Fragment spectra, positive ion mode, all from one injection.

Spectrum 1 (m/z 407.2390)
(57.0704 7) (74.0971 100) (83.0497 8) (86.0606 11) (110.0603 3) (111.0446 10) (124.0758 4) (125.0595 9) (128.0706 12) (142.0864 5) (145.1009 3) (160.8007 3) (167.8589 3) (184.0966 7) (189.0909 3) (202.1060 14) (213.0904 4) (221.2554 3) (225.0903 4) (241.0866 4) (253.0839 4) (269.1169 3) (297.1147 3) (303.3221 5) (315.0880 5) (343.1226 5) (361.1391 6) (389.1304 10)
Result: Ion formula probably C18H35N2O8+. Another ion of the same compound would help confirm this. Retention time: 2.0 min.
Fragment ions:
184.0966 C9H14NO3+
142.0864 C7H12NO2+
128.0706 C6H10NO2+
125.0595 C7H9O2+
124.0758 C7H10NO+
111.0446 C6H7O2+
86.0606 C4H8NO+
83.0497 C5H7O+
74.0971 C4H12N+
57.0704 C4H9+

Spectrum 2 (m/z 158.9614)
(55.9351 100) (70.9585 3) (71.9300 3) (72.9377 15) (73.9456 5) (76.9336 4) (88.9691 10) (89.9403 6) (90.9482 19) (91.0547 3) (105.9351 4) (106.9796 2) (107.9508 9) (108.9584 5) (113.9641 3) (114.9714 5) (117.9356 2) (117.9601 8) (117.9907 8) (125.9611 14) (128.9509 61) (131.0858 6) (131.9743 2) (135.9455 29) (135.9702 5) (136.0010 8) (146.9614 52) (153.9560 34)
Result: Reads as inorganic or metal-containing ion. Retention time: 2.1 min.

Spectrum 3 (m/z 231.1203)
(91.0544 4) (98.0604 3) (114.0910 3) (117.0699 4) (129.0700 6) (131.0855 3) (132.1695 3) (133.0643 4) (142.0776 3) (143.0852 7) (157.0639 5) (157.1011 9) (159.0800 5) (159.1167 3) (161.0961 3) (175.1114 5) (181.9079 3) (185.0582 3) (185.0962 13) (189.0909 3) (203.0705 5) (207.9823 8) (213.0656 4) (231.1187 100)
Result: By mass alone: 131.0855 C10H11+, 129.0700 C10H9+, 117.0699 C9H9+, 98.0604 C5H8NO+, 91.0544 C7H7+. Often a marker: 91.0544 (benzyl or tropylium); isomers are possible. Retention time: 2.1 min.

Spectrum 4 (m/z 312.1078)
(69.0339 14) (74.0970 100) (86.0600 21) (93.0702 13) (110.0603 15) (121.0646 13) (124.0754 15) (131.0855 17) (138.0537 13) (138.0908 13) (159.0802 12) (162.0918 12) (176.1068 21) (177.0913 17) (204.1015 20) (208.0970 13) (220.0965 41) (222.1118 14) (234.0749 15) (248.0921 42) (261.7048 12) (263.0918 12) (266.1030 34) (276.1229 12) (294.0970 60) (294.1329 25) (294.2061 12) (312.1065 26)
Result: Ion C14H18NO7+, likely [M+H]+ of C14H17NO7; structure open. Retention time: 2.1 min.
Fragment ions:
312.1065 C14H18NO7+ (precursor)
266.1030 C13H16NO5+ (CH2O2 lost)
248.0921 C13H14NO4+ (CH2O2 + H2O lost)
220.0965 C12H14NO3+ (C2H4O4 lost)
208.0970 C11H14NO3+ (C3H4O4 lost)
204.1015 C12H14NO2+ (C2H4O5 lost)
177.0913 C11H13O2+ (C3H5NO5 lost)
176.1068 C11H14NO+ (C3H4O6 lost)
162.0918 C10H12NO+ (C4H6O6 lost)
159.0802 C11H11O+ (C3H7NO6 lost)
138.0908 C8H12NO+ (C6H6O6 lost)
131.0855 C10H11+ (C4H7NO7 lost)
124.0754 C7H10NO+ (C7H8O6 lost)
121.0646 C8H9O+ (C6H9NO6 lost)
110.0603 C6H8NO+
93.0702 C7H9+
86.0600 C4H8NO+
74.0970 C4H12N+
69.0339 C4H5O+

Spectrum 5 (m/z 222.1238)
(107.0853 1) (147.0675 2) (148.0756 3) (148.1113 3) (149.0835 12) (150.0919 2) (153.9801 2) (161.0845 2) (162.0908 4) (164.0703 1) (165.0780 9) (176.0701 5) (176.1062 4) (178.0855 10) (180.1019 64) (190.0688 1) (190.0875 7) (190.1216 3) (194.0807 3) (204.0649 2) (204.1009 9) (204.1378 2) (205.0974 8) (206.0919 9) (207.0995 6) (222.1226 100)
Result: Neutral losses: NH3 to 205.0974. Ranked ion formulas (unconfirmed): C11H16N3O2+ (28% of fragment height). If C11H16N3O2+: fragment formulas: 205.0974 C11H13N2O2+, 180.1019 C10H14NO2+, 148.0756 C9H10NO+. Retention time: 2.1 min.

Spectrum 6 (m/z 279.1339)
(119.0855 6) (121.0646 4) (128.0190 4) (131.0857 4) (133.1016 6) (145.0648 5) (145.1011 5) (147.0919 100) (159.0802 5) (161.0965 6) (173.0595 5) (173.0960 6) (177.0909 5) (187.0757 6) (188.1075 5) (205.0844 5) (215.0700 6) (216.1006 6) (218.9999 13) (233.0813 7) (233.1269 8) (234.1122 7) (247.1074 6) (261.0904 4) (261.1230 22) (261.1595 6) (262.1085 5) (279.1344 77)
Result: Ion C14H19N2O4+, likely [M+H]+ of C14H18N2O4; structure open. Retention time: 2.1 min.
Candidates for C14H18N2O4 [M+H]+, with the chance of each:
alpha-ribazole, Cc1cc2ncn(C3OC(CO)C(O)C3O)c2cc1C, p=12%
other, p=88%
Fragment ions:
279.1344 C14H19N2O4+ (precursor)
262.1085 C14H16NO4+ (NH3 lost)
247.1074 C13H15N2O3+ (CH4O lost)
234.1122 C13H16NO3+ (CH3NO lost)
233.0813 C13H13O4+ (CH6N2 lost)
215.0700 C13H11O3+ (CH8N2O lost)
188.1075 C12H14NO+ (C2H5NO3 lost)
187.0757 C12H11O2+ (C2H8N2O2 lost)
177.0909 C11H13O2+ (C3H6N2O2 lost)
173.0960 C12H13O+ (C2H6N2O3 lost)
173.0595 C11H9O2+ (C3H10N2O2 lost)
161.0965 C11H13O+ (C3H6N2O3 lost)
159.0802 C11H11O+ (C3H8N2O3 lost)
147.0919 C9H11N2+ (C5H8O4 lost)
145.1011 C11H13+ (C3H6N2O4 lost)
145.0648 C10H9O+ (C4H10N2O3 lost)
133.1016 C10H13+ (C4H6N2O4 lost)
131.0857 C10H11+ (C4H8N2O4 lost)
121.0646 C8H9O+ (C6H10N2O3 lost)
119.0855 C9H11+ (C5H8N2O4 lost)

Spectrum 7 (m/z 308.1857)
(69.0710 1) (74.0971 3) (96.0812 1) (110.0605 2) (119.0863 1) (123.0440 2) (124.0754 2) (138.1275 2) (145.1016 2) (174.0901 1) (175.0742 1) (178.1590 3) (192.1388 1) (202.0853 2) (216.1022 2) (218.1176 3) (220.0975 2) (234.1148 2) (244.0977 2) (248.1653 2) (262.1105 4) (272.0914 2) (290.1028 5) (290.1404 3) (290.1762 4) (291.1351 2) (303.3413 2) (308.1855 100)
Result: Ion formula probably C17H26NO4+. Retention time: 2.1 min.
Fragment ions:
308.1855 C17H26NO4+ (precursor)
290.1762 C17H24NO3+ (H2O lost)
248.1653 C15H22NO2+ (C2H4O2 lost)
220.0975 C12H14NO3+ (C5H12O lost)
218.1176 C13H16NO2+ (C4H10O2 lost)
192.1388 C12H18NO+ (C5H8O3 lost)
178.1590 C12H20N+ (C5H6O4 lost)
145.1016 C11H13+ (C6H13NO4 lost)
138.1275 C9H16N+ (C8H10O4 lost)
124.0754 C7H10NO+ (C10H16O3 lost)
123.0440 C7H7O2+ (C10H19NO2 lost)
119.0863 C9H11+ (C8H15NO4 lost)
110.0605 C6H8NO+ (C11H18O3 lost)
96.0812 C6H10N+
74.0971 C4H12N+
69.0710 C5H9+

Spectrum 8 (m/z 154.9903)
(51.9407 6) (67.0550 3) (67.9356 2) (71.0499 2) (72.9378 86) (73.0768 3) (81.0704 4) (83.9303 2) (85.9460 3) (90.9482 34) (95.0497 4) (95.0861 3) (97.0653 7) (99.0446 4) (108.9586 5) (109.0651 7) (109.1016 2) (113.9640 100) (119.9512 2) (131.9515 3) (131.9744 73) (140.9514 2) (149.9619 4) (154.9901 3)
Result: Reads as inorganic or metal-containing ion. Retention time: 2.1 min.

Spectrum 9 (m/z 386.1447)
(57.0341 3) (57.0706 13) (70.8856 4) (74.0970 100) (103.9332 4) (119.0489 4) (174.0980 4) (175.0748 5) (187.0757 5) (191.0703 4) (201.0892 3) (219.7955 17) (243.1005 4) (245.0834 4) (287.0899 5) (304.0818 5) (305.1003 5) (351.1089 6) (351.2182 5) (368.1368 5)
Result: Ion formula probably C17H24NO9+. Another ion of the same compound would help confirm this. Retention time: 2.1 min.
Fragment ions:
351.1089 C17H19O8+ (H2O + NH3 lost)
304.0818 C15H14NO6+ (C2H10O3 lost)
191.0703 C11H11O3+ (C6H13NO6 lost)
187.0757 C12H11O2+ (C5H13NO7 lost)
74.0970 C4H12N+
57.0706 C4H9+

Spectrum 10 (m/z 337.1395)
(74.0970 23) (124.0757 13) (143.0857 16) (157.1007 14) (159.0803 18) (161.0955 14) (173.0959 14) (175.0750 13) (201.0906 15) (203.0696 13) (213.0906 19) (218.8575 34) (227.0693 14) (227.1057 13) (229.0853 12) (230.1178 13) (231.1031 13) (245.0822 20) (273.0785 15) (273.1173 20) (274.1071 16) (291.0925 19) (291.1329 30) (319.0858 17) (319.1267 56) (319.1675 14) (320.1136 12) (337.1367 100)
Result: Neutral losses: NH3 to 320.1136. By mass alone: 143.0857 C11H11+, 124.0757 C7H10NO+, 74.0970 C4H12N+. Retention time: 2.2 min.

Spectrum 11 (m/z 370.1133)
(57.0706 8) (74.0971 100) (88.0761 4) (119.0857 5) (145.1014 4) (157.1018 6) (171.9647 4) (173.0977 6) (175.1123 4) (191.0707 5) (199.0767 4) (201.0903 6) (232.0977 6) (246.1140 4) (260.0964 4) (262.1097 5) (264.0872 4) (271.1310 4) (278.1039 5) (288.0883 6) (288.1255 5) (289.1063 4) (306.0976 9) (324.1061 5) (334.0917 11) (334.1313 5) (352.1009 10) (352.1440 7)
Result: Ion formula probably C16H20NO9+. Retention time: 2.2 min.
Fragment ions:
306.0976 C15H16NO6+ (CH2O2 + H2O lost)
288.0883 C15H14NO5+ (CH6O4 lost)
278.1039 C14H16NO5+ (C2H4O4 lost)
232.0977 C13H14NO3+ (C3H6O6 lost)
199.0767 C13H11O2+ (C3H9NO7 lost)
191.0707 C11H11O3+ (C5H9NO6 lost)
175.1123 C12H15O+ (C4H5NO8 lost)
157.1018 C12H13+
119.0857 C9H11+
74.0971 C4H12N+
57.0706 C4H9+

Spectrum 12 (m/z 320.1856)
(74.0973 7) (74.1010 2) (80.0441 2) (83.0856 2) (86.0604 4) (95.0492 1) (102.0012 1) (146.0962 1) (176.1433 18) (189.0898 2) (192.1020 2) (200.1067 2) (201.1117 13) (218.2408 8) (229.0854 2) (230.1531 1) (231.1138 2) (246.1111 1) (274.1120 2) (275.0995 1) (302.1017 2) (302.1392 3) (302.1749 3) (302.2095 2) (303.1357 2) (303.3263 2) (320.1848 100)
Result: Ion formula probably C18H26NO4+. Retention time: 2.2 min.
Fragment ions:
320.1848 C18H26NO4+ (precursor)
201.1117 C10H17O4+ (C8H9N lost)
200.1067 C13H14NO+ (C5H12O3 lost)
192.1020 C11H14NO2+ (C7H12O2 lost)
176.1433 C12H18N+ (C6H8O4 lost)
146.0962 C10H12N+ (C8H14O4 lost)
95.0492 C6H7O+
86.0604 C4H8NO+
83.0856 C6H11+
74.0973 C4H12N+

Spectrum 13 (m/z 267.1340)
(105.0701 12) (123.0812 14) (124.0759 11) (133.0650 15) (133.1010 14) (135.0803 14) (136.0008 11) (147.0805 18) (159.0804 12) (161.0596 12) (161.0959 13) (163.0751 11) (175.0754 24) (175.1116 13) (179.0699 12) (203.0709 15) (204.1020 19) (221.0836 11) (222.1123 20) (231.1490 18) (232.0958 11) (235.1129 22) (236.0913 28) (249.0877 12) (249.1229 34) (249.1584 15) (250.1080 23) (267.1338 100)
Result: Ion formula probably C13H19N2O4+. Retention time: 2.2 min.
Fragment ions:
267.1338 C13H19N2O4+ (precursor)
250.1080 C13H16NO4+ (NH3 lost)
222.1123 C12H16NO3+ (CH3NO lost)
204.1020 C12H14NO2+ (CH5NO2 lost)
203.0709 C12H11O3+ (CH8N2O lost)
179.0699 C10H11O3+ (C3H8N2O lost)
175.1116 C12H15O+ (CH4N2O3 lost)
175.0754 C11H11O2+ (C2H8N2O2 lost)
163.0751 C10H11O2+ (C3H8N2O2 lost)
161.0959 C11H13O+ (C2H6N2O3 lost)
161.0596 C10H9O2+ (C3H10N2O2 lost)
159.0804 C11H11O+ (C2H8N2O3 lost)
147.0805 C10H11O+ (C3H8N2O3 lost)
135.0803 C9H11O+ (C4H8N2O3 lost)
133.1010 C10H13+ (C3H6N2O4 lost)
133.0650 C9H9O+ (C4H10N2O3 lost)
124.0759 C7H10NO+ (C6H9NO3 lost)
123.0812 C8H11O+ (C5H8N2O3 lost)
105.0701 C8H9+ (C5H10N2O4 lost)

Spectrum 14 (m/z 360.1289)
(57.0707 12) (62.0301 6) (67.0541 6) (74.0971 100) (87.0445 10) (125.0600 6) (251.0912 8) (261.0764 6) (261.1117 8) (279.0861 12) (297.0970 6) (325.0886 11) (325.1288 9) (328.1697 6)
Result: Ion formula probably C15H22NO9+. Retention time: 2.2 min.
Fragment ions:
297.0970 C14H17O7+ (CH5NO2 lost)
279.0861 C14H15O6+ (CH7NO3 lost)
261.0764 C14H13O5+ (CH9NO4 lost)
251.0912 C13H15O5+ (C2H7NO4 lost)
125.0600 C7H9O2+
87.0445 C4H7O2+
67.0541 C5H7+
57.0707 C4H9+

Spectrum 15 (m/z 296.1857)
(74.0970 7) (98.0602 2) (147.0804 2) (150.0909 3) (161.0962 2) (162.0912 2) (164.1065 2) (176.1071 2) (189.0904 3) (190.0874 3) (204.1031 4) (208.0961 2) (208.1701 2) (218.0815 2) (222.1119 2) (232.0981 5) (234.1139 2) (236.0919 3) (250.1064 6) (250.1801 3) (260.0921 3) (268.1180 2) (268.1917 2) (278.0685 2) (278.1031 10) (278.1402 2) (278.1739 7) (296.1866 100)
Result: Ion formula probably C16H26NO4+. Retention time: 2.2 min.

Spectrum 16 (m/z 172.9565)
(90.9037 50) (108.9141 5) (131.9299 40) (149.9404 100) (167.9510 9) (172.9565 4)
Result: Reads as inorganic or metal-containing ion. Retention time: 2.2 min.

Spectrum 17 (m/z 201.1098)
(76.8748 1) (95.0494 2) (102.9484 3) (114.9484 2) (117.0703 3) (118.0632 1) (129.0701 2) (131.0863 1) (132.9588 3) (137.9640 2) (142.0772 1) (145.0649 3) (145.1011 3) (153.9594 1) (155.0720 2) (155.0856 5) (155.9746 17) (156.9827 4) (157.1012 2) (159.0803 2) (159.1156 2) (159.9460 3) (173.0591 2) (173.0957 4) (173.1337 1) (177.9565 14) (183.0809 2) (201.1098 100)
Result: Ion formula C8H18NaO4+; adduct and structure open. Another ion of the same compound would help confirm this. Retention time: 2.2 min.

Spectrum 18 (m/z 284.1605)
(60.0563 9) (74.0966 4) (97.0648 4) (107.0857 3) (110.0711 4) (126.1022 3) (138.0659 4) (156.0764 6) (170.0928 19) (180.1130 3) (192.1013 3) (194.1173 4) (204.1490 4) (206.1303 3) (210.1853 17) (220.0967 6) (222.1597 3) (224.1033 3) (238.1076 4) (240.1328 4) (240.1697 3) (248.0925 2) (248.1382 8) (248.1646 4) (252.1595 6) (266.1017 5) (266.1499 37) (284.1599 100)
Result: Ion formula probably C13H22N3O4+. Another ion of the same compound would help confirm this. Retention time: 2.3 min.
Fragment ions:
284.1599 C13H22N3O4+ (precursor)
266.1499 C13H20N3O3+ (H2O lost)
238.1076 C12H16NO4+ (CH6N2 lost)
224.1033 C10H14N3O3+ (C3H8O lost)
222.1597 C12H20N3O+ (CH2O3 lost)
220.0967 C12H14NO3+ (CH8N2O lost)
194.1173 C11H16NO2+ (C2H6N2O2 lost)
180.1130 C9H14N3O+ (C4H8O3 lost)
170.0928 C7H12N3O2+ (C6H10O2 lost)
156.0764 C6H10N3O2+ (C7H12O2 lost)
138.0659 C6H8N3O+ (C7H14O3 lost)
126.1022 C6H12N3+ (C7H10O4 lost)
110.0711 C5H8N3+ (C8H14O4 lost)
107.0857 C8H11+ (C5H11N3O4 lost)
97.0648 C6H9O+ (C7H13N3O3 lost)
74.0966 C4H12N+

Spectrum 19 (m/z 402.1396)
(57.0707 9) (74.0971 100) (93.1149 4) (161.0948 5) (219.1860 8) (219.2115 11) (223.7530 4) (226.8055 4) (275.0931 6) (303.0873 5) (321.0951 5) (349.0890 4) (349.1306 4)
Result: Ion formula probably C17H24NO10+. Another ion of the same compound would help confirm this. Retention time: 2.3 min.
Fragment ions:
303.0873 C16H15O6+ (CH9NO4 lost)
275.0931 C15H15O5+ (C2H9NO5 lost)
74.0971 C4H12N+
57.0707 C4H9+

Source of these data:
Source given for the study: environmental samples
Acquired on: Q Exactive
Study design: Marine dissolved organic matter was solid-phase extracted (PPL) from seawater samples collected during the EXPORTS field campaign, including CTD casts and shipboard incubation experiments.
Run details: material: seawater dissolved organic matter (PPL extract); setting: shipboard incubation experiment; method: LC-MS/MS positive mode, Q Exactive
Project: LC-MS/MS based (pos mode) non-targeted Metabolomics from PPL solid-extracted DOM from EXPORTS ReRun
